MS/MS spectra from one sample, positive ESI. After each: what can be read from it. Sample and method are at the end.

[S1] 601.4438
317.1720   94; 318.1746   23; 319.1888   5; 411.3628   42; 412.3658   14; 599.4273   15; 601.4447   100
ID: Best ion formula, uncertain: C37H61O6+. A better scan would help confirm this. RT = 9.2 min.
Peak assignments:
601.4447 = C37H61O6+ (precursor)
411.3628 = C29H47O+
319.1888 = C19H27O4+
317.1720 = C19H25O4+

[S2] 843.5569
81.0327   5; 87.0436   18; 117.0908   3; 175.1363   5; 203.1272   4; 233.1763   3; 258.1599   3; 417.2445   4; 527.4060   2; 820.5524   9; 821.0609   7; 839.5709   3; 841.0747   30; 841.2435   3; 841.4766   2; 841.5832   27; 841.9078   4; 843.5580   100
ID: By mass alone: 87.0436 C4H7O2+. RT = 9.2 min

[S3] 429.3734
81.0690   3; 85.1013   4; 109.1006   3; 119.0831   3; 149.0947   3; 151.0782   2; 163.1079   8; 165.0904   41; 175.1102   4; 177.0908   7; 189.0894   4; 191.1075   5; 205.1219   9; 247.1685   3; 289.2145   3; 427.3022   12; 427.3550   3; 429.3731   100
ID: Ion C29H49O2+, likely [M+H]+ of C29H48O2; structure open. Likely class: Prenol lipids. RT = 9.2 min.
Candidates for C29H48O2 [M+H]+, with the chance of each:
Cc1c(C)c2c(c(C)c1O)CCC(C)(C=CCC(C)CCCC(C)CCCC(C)C)O2, p=0.25
Cc1c(C)c2c(c(C)c1O)CCC(C)(CCCC(C)CCCC(C)CCC1CC1C)O2, p=0.04
C=C(C)C(CCC(C)CCCC(C)C)CCC1(C)CCc2c(C)c(O)c(C)c(C)c2O1, p=0.03
none of these, p=0.68
Peak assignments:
429.3731 = C29H49O2+ (precursor)
289.2145 = C19H29O2+
247.1685 = C16H23O2+
205.1219 = C13H17O2+
189.0894 = C12H13O2+
177.0908 = C11H13O2+
165.0904 = C10H13O2+
109.1006 = C8H13+
85.1013 = C6H13+
81.0690 = C6H9+

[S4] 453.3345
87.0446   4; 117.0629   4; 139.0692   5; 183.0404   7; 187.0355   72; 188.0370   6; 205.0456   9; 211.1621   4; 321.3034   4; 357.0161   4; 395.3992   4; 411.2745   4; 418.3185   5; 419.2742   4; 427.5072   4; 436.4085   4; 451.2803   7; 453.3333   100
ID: Best ion formula, uncertain: C30H45O3+. A better scan would help confirm this. RT = 9.2 min

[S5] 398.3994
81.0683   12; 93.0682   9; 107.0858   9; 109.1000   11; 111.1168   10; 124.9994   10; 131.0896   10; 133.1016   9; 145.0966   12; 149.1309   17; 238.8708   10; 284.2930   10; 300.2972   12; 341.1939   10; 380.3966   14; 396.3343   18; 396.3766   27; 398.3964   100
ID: Best ion formula, uncertain: C25H52NO2+. RT = 9.2 min

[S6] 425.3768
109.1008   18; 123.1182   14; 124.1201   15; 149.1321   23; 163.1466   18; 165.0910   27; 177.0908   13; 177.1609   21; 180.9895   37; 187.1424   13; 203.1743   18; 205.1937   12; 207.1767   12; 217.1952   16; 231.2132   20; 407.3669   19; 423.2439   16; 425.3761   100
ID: Composition C30H49O+; not identified further. Much of the strong signal is not assigned to this ion. RT = 9.3 min

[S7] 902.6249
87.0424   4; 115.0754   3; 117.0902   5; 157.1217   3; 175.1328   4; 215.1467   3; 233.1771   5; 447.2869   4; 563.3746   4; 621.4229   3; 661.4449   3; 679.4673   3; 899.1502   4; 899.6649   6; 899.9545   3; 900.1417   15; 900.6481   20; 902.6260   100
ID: By mass alone: 115.0754 C6H11O2+. RT = 9.3 min

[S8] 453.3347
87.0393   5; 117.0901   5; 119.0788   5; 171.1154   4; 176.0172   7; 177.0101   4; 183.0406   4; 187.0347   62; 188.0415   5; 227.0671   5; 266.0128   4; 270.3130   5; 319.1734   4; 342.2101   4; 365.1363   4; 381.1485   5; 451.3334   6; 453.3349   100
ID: Best ion formula, uncertain: C30H45O3+. A better scan would help confirm this. RT = 9.3 min

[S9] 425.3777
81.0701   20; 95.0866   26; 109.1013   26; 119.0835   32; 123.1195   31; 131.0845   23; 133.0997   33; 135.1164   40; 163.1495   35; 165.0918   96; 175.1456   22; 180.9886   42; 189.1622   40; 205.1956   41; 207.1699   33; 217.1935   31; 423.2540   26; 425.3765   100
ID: Composition C30H49O+; not identified further. Much of the strong signal is not assigned to this ion. RT = 9.3 min

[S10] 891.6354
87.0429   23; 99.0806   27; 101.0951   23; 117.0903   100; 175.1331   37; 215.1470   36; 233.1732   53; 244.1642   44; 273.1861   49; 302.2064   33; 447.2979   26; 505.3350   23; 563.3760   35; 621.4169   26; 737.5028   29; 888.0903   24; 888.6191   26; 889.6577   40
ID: By mass alone: 99.0806 C6H11O+, 87.0429 C4H7O2+. RT = 9.3 min

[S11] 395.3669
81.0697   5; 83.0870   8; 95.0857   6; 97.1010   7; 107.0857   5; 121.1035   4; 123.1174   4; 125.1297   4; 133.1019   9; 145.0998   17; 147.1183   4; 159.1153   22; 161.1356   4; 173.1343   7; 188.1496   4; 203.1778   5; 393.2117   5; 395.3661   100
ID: Best ion formula, uncertain: C29H47+. RT = 9.3 min

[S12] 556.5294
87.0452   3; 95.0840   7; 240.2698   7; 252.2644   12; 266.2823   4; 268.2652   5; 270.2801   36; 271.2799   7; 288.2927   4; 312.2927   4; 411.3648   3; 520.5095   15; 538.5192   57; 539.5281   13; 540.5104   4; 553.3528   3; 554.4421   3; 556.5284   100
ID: Tentatively the lipid Cer 34:0;O3 (C34H69NO4, [M+H]+). A better scan would help confirm this. RT = 9.3 min.
Peak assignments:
556.5284 = C34H70NO4+ (precursor)
538.5192 = C34H68NO3+ (H2O lost)
520.5095 = C34H66NO2+ (2 H2O lost)
266.2823 = C18H36N+

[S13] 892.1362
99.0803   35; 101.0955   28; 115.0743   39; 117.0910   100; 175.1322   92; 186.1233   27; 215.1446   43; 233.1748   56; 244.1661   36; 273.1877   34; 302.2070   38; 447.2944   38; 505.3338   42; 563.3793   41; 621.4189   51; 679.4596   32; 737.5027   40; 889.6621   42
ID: By mass alone: 117.0910 C6H13O2+, 99.0803 C6H11O+. RT = 9.3 min

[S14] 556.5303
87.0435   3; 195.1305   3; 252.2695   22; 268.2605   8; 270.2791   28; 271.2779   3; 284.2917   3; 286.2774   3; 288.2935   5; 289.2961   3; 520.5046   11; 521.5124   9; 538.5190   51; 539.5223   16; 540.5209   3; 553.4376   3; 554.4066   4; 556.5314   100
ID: Tentatively the lipid Cer 34:0;O3 (C34H69NO4, [M+H]+). A better scan would help confirm this. RT = 9.3 min.
Peak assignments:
556.5314 = C34H70NO4+ (precursor)
538.5190 = C34H68NO3+ (H2O lost)
520.5046 = C34H66NO2+ (2 H2O lost)
270.2791 = C17H36NO+
87.0435 = C4H7O2+

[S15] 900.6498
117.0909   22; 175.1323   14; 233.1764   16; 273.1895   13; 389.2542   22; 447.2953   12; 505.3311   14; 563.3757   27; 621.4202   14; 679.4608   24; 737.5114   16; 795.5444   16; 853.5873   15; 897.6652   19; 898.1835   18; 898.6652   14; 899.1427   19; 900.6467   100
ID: By mass alone: 117.0909 C6H13O2+. RT = 9.3 min

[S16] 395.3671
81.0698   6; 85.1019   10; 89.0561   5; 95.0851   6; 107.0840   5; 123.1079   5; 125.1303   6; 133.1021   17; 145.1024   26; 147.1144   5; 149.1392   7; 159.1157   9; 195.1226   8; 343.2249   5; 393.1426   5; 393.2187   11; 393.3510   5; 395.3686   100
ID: Composition C29H47+; not identified further. A better scan would help confirm this. RT = 9.3 min

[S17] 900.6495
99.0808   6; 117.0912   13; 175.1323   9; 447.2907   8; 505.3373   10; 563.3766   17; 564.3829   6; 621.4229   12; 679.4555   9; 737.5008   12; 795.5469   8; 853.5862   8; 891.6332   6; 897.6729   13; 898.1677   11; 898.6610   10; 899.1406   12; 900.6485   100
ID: By mass alone: 117.0912 C6H13O2+, 99.0808 C6H11O+. RT = 9.3 min

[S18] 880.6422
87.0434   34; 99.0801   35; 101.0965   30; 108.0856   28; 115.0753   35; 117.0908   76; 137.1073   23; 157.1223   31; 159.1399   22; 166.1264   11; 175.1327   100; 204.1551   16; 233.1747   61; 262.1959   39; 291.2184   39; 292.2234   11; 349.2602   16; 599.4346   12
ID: By mass alone: 157.1223 C9H17O2+, 137.1073 C8H13N2+, 117.0908 C6H13O2+, 115.0753 C6H11O2+, 101.0965 C6H13O+, 87.0434 C4H7O2+. RT = 9.3 min

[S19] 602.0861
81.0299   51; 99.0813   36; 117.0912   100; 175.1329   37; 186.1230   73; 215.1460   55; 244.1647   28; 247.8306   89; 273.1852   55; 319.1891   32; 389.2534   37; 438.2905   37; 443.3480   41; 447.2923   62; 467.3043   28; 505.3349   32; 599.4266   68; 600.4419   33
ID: By mass alone: 117.0912 C6H13O2+. RT = 9.3 min

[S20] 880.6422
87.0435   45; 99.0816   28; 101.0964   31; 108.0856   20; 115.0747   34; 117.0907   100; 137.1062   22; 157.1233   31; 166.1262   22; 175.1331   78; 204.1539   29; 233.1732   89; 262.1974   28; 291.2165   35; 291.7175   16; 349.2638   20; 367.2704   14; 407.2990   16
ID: By mass alone: 137.1062 C8H13N2+, 101.0964 C6H13O+, 87.0435 C4H7O2+. RT = 9.3 min

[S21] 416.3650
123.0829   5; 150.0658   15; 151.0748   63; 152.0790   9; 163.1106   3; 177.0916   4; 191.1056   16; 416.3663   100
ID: Candidate ion formulas, none certain: C24H51NO2P+ (50% of fragment height). RT = 9.4 min

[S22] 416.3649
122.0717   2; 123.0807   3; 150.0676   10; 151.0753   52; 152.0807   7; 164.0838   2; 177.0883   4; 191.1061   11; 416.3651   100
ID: By mass alone: 123.0807 C8H11O+. Candidate ion formulas, none certain: C24H51NO2P+ (61% of fragment height). RT = 9.4 min

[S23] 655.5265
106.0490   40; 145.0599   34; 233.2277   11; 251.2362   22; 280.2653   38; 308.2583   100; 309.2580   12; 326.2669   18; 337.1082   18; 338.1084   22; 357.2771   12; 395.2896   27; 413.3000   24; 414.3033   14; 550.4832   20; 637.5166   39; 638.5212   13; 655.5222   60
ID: Ion C37H71N2O7+, likely [M+H]+ of C37H70N2O7; structure open. RT = 9.4 min.
Candidates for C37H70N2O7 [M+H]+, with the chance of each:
CC(C)CCCCCCCCCCCC(=O)OC(CCCCCCCCCCCC(C)C)CC(=O)NCC(=O)NC(CO)C(=O)O, p=0.30
NAGlySer 15:0/17:0, CCCCCCCCCCCCCCC(=O)OC(CCCCCCCC)CCCCCCCC(=O)NCC(=O)NC(CO)C(=O)O, p=0.13
none of these, p=0.57
Peak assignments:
655.5222 = C37H71N2O7+ (precursor)
637.5166 = C37H69N2O6+ (H2O lost)
550.4832 = C34H64NO4+
413.3000 = C22H41N2O5+
395.2896 = C22H39N2O4+
357.2771 = C24H37O2+
326.2669 = C19H36NO3+
309.2580 = C23H33+
308.2583 = C19H34NO2+
251.2362 = C17H31O+
145.0599 = C5H9N2O3+
106.0490 = C3H8NO3+

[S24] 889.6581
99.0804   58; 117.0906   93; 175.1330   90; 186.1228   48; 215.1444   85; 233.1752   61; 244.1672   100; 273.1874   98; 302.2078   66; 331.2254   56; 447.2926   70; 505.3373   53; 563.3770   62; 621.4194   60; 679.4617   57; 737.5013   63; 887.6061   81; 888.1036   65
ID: By mass alone: 99.0804 C6H11O+. RT = 9.4 min

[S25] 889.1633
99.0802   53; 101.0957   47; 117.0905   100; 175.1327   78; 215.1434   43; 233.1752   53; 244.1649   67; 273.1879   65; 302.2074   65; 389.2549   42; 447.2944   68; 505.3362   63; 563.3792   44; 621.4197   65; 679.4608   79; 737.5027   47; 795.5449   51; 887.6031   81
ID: Unknown. RT = 9.4 min

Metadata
Sample origin: Homo sapiens
Acquired on: maXis
Run details: material: feces
Data set: Danone fermentation study
